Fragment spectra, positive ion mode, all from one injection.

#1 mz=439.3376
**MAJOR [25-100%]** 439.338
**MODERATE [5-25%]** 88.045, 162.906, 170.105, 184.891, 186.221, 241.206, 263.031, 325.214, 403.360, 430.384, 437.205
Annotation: Tentative composition C24H48NaO5+. Another ion of the same compound would help confirm this. Retention 581 s.

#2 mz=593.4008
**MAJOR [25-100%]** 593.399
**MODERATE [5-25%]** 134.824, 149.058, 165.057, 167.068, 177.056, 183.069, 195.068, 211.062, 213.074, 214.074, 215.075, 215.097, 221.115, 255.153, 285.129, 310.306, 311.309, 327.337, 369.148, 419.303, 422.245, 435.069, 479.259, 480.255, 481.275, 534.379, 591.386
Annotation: Tentative composition C32H58NaO8+. A better scan would help confirm this. Retention 609 s.

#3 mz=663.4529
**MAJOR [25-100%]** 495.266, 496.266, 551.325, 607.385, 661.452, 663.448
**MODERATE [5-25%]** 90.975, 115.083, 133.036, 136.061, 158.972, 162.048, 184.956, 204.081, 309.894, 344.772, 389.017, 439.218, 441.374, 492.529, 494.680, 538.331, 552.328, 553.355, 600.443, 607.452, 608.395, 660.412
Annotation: Losses from the precursor: C4H8 to 607.385. Main product ions: 551.325 C34H48O4P+, 495.266 C30H40O4P+. Tentatively Tris(2,4-di-tert-butylphenyl)phosphate, CC(C)(C)c1ccc(OP(=O)(Oc2ccc(C(C)(C)C)cc2C(C)(C)C)Oc2ccc(C(C)(C)C)cc2C(C)(C)C)c(C(C)(C)C)c1 or a related isomer (C42H63O4P, [M+H]+). Much of the strong signal is not assigned to this ion. Retention 598 s.

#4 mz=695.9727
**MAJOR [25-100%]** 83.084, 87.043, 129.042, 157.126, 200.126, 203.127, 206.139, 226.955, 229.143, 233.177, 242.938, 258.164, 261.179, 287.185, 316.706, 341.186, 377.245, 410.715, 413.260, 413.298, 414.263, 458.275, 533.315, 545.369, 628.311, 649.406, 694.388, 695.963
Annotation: By mass alone: 87.043 C4H7O2+, 83.084 C6H11+. No formula scored well. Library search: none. Retention 592 s.

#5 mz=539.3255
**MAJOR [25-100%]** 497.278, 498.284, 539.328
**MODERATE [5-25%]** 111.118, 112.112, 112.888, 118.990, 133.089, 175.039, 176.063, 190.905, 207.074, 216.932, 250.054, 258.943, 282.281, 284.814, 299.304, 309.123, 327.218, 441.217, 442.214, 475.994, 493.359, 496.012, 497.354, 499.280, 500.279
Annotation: Losses from the precursor: C3H6 to 497.278. Likely formula C31H49O4P ([M+Na]+, ion C31H49NaO4P+). Another ion of the same compound would help confirm this. Retention 625 s.

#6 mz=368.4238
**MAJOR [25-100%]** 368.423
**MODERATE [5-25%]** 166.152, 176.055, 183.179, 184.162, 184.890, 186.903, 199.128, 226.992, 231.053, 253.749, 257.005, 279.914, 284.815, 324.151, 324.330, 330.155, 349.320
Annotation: Tentative composition C25H54N+. A better scan would help confirm this. Much of the strong signal is not assigned to this ion. Retention 613 s.

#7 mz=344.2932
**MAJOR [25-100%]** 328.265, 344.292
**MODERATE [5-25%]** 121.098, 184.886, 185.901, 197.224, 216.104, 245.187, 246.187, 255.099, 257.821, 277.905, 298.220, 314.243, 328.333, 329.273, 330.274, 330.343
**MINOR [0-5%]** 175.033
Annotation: Tentative composition C23H38NO+. A better scan would help confirm this. Retention 617 s.

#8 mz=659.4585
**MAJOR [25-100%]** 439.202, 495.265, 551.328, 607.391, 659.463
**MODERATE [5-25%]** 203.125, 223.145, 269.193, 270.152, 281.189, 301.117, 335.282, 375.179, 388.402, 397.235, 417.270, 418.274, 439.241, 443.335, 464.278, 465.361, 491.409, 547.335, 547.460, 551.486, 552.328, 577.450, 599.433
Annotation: Losses from the precursor: C2H4O2 to 599.433. Tentative composition C36H64N2NaO7+. A better scan would help confirm this. Much of the strong signal is not assigned to this ion. Retention 586 s.

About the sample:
Source given for the study: Homo sapiens
Instrument: maXis
Preparation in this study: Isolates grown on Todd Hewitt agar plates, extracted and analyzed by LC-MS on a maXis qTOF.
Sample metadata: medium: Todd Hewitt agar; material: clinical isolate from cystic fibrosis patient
Data set: CF Strains Todd Hewitt Agar
Keywords: Cystic fibrosis, bacterial isolates
